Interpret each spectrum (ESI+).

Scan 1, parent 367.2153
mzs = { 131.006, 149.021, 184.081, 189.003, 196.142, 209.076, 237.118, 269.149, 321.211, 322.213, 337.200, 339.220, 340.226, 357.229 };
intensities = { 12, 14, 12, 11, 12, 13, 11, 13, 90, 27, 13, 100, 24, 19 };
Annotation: Neutral losses: CO to 339.220, CH2O2 to 321.211. No confident formula. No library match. Retention time: 699 s.

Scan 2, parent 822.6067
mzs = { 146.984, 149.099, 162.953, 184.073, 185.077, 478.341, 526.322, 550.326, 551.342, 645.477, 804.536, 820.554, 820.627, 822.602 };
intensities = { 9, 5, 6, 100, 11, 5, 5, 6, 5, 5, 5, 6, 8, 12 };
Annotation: Tentative composition C47H85NO8P+. Class: Glycerophospholipids. Retention time: 794 s.
Fragment ions: m/z 822.602 precursor; m/z 550.326 C30H49NO6P+; m/z 184.073 C5H15NO4P+; m/z 146.984 C4H4O4P+

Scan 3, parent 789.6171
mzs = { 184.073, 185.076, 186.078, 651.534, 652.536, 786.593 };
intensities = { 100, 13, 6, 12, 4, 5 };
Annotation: Likely the lipid PC 36:1 (C44H86NO8P, [M+H]+). The selected precursor is its M+1 isotope peak. Retention time: 811 s.

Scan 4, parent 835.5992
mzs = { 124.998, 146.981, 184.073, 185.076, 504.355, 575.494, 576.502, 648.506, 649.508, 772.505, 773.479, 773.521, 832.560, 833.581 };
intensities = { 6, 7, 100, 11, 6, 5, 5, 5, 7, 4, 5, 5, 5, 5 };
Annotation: A weak lead: PC 40:6, C48H84NO8P, [M+H]+. The selected precursor is its M+1 isotope peak. Retention time: 812 s.

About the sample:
Organism or sample type: Mus musculus
Acquired on: maXis
Study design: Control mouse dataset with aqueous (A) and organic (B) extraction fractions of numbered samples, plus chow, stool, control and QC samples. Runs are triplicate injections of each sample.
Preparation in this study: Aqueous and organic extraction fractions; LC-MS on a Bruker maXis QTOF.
Sample: extract: aqueous
Study: Mouse dataset
Tags: Mouse
